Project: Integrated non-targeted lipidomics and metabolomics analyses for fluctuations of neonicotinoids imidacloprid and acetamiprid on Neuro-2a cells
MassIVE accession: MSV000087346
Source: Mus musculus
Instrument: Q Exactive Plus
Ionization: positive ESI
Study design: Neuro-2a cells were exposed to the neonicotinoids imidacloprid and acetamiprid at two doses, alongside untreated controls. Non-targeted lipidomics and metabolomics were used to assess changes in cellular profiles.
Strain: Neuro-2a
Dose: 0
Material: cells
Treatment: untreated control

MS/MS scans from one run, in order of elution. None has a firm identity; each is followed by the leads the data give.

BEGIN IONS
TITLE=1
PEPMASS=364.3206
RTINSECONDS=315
57.071 4 C4H9+
69.034 3
71.086 7 C5H11+
72.082 15 C4H10N+
74.097 20 C4H12N+
80.948 8
81.071 4
83.086 3
89.060 9
90.977 8
95.086 6 C7H11+
99.081 8 C6H11O+
109.102 6 C8H13+
123.117 3
135.117 4
149.018 4
149.133 4
164.920 11
165.128 5 C11H17O+
175.149 6 C13H19+
193.159 6 C13H21O+
210.185 4
235.168 4
266.893 3
291.232 100 C19H31O2+ (C4H11N lost)
292.235 19
308.258 26 C19H34NO2+ (C4H8 lost)
309.263 5
END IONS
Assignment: Ion formula probably C23H42NO2+. Confidence 0.70.

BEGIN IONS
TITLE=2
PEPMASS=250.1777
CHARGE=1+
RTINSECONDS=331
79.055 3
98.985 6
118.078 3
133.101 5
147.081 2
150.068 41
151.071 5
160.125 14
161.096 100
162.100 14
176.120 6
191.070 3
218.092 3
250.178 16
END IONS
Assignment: The ion is C13H25NNaO2+. This ion alone may not settle the call. Some main peaks are unassigned, so the spectrum may be mixed.

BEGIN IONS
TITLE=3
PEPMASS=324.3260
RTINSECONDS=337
57.071 8 C4H9+
69.071 9 C5H9+
71.086 22 C5H11+
80.949 33
81.071 7 C6H9+
83.086 9 C6H11+
85.102 5 C6H13+
88.113 65 C5H14N+
95.086 10 C7H11+
97.102 10 C7H13+
107.967 5
109.102 9 C8H13+
111.117 6 C8H15+
121.102 6 C9H13+
123.117 6
135.117 5 C10H15+
149.024 8
149.133 3 C11H17+
156.138 6 C9H18NO+
170.154 7 C10H20NO+
184.170 5 C11H22NO+
198.185 4 C12H24NO+
232.927 3
250.939 4
254.247 3
270.958 3
284.295 7 C18H38NO+ (C3H4 lost)
324.326 100 precursor
END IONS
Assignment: Likely formula C21H41NO ([M+H]+, ion C21H42NO+). Confidence 0.76.
Ranked candidates for C21H41NO [M+H]+: amylamine-C16:1, CCCCCCC=CCCCCCCCC(=O)NCCCCC (12%); something else (88%)

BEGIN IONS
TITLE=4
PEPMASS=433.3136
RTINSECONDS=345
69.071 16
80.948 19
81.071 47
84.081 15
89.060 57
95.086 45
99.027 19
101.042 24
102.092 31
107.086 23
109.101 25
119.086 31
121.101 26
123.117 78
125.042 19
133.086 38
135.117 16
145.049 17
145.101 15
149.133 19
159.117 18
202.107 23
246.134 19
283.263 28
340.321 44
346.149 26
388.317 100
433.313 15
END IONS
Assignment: Small ions: 159.117 C12H15+, 149.133 C11H17+, 145.101 C11H13+, 135.117 C10H15+, 121.101 C9H13+, 119.086 C9H11+, 109.101 C8H13+, 107.086 C8H11+, 102.092 C5H12NO+, 95.086 C7H11+, 89.060 C4H9O2+, 84.081 C5H10N+, 81.071 C6H9+, 69.071 C5H9+.

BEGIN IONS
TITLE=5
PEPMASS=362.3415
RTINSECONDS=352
57.071 5 C4H9+
62.061 10 C2H8NO+
69.034 5 C4H5O+
69.071 5 C5H9+
80.949 4
81.071 17 C6H9+
83.086 17 C6H11+
84.081 5 C5H10N+
89.060 4
90.977 6
95.086 12 C7H11+
97.102 7 C7H13+
100.113 33 C6H14N+
102.092 100 C5H12NO+
103.095 5
109.101 8 C8H13+
121.101 4
123.117 52
124.120 6
128.107 6 C7H14NO+
164.921 9
280.264 4 C18H34NO+ (C6H10 lost)
283.263 33
284.267 6
302.196 22
340.321 46
341.324 13
362.342 15 precursor
END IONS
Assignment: Ion formula probably C24H44NO+. Confidence 0.71.

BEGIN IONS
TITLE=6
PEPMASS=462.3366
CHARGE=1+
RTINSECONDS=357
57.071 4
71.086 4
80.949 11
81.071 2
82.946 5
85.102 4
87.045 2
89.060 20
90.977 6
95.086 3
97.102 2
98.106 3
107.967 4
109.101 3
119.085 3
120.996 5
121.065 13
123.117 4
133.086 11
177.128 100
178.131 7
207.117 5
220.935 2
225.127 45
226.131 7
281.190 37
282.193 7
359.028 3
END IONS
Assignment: Small ions: 121.065 C8H9O+, 89.060 C4H9O2+.

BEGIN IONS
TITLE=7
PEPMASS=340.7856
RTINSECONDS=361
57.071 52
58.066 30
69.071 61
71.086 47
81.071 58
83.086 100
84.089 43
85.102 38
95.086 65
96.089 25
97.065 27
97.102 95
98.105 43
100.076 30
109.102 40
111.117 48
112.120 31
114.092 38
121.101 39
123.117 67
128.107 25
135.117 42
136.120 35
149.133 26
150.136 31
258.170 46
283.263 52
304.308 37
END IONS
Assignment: Small ions: 135.117 C10H15+, 128.107 C7H14NO+, 121.101 C9H13+, 114.092 C6H12NO+, 111.117 C8H15+, 109.102 C8H13+, 100.076 C5H10NO+, 97.102 C7H13+, 97.065 C6H9O+, 95.086 C7H11+, 85.102 C6H13+, 83.086 C6H11+, 81.071 C6H9+, 71.086 C5H11+, 69.071 C5H9+, 58.066 C3H8N+, 57.071 C4H9+.

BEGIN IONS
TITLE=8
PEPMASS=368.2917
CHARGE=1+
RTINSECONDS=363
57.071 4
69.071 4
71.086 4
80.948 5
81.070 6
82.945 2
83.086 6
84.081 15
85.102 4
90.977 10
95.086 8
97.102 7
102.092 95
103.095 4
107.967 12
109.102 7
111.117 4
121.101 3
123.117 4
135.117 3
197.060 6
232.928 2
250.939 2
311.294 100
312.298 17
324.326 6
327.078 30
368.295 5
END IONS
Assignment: Small ions: 109.102 C8H13+, 102.092 C5H12NO+, 97.102 C7H13+, 95.086 C7H11+, 84.081 C5H10N+, 83.086 C6H11+, 81.070 C6H9+.
